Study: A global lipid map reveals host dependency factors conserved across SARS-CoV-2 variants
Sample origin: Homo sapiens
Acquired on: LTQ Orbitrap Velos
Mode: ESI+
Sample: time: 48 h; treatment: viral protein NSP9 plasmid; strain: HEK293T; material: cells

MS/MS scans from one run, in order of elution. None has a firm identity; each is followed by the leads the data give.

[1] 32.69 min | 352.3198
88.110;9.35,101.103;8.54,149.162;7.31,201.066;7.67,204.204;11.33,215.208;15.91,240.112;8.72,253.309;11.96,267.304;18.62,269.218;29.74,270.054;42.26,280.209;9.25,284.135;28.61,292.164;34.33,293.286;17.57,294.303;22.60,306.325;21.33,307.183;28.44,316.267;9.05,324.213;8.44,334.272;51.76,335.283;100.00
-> Ion formula probably C20H43NNaO2+. This ion alone may not settle the call. Some main peaks are unassigned, so the spectrum may be mixed.

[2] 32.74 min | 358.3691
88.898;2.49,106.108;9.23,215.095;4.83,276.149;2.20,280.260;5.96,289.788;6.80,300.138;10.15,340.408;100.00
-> Composition C22H48NO2+; not identified further. This scan alone may not settle the call.

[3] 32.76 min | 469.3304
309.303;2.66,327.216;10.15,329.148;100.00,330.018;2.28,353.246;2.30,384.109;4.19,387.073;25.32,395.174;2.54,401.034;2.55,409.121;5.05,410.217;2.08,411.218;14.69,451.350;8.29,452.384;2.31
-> Ion formula probably C28H46NaO4+. This scan alone may not settle the call. Some main peaks are unassigned, so the spectrum may be mixed.
